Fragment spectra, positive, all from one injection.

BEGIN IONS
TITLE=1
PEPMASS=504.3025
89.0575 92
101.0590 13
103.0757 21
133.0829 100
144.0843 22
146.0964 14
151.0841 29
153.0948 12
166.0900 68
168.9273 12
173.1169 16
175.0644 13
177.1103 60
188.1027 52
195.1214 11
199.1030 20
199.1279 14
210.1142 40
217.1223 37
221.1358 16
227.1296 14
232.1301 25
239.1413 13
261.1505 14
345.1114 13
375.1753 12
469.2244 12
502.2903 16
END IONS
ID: Ion formula probably C21H46NO12+. A better scan would help confirm this. Much of the strong signal is not assigned to this ion. RT = 3.6 min

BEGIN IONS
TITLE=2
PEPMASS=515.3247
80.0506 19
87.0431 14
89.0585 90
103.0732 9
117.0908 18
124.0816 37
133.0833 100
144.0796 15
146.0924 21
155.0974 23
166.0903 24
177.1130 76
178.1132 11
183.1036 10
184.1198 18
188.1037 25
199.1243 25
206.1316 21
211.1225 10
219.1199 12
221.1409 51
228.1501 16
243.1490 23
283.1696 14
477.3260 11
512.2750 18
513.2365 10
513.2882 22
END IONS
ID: Ion formula probably C23H48NO11+. What was isolated is the M+1 isotope of that ion. RT = 3.7 min

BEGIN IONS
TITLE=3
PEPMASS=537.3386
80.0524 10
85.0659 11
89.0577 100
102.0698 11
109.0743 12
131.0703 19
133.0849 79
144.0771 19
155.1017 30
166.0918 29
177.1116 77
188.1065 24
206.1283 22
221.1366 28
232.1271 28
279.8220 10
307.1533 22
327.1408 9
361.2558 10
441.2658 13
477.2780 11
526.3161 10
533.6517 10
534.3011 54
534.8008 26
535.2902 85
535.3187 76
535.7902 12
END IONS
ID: Ion formula probably C27H54O6PS+. A better scan would help confirm this. RT = 3.7 min

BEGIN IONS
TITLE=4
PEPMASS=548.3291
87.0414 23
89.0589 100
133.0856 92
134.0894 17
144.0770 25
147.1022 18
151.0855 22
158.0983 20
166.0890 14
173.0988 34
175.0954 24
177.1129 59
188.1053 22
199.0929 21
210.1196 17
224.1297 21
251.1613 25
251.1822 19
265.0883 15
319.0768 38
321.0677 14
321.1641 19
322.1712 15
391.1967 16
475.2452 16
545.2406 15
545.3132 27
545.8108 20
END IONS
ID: Fragments with one fitting formula: 133.0856 C6H13O3+, 89.0589 C4H9O2+. Often a marker: 133.0856 (polyethylene glycol unit), 89.0589 (polyethylene glycol unit); isomers are possible. RT = 3.7 min

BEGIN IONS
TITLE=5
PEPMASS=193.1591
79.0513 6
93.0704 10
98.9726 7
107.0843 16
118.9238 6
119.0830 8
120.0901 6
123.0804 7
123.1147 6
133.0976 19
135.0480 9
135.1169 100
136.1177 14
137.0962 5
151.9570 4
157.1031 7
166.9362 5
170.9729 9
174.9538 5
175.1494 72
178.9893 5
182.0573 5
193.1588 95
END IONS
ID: The ion is C13H21O+. A better scan would help confirm this. RT = 3.7 min

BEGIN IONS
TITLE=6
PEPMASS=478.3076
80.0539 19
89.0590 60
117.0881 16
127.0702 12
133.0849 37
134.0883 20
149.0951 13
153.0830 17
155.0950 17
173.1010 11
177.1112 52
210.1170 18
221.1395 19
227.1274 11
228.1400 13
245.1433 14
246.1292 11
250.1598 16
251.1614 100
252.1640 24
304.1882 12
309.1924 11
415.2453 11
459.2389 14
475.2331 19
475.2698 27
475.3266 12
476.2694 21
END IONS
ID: Fragments with one fitting formula: 89.0590 C4H9O2+. Often a marker: 89.0590 (polyethylene glycol unit); isomers are possible. RT = 3.7 min

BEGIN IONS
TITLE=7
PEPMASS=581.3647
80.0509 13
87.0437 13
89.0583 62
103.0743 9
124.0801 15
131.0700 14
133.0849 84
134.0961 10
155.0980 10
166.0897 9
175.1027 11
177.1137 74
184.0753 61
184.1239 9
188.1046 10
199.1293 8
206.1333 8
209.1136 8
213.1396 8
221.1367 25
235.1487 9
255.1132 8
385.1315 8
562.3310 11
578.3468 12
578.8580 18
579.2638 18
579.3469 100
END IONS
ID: Fragments with one fitting formula: 134.0961 C9H12N+, 131.0700 C6H11O3+, 87.0437 C4H7O2+. RT = 3.8 min

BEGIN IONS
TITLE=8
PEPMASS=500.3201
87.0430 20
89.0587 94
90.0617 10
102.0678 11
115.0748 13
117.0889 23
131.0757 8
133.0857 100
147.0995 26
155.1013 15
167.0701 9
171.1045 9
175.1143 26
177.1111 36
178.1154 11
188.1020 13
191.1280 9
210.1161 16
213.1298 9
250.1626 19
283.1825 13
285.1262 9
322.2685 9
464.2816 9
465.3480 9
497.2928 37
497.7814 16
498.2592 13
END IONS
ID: Ion formula probably C26H46NO8+. A better scan would help confirm this. RT = 3.8 min
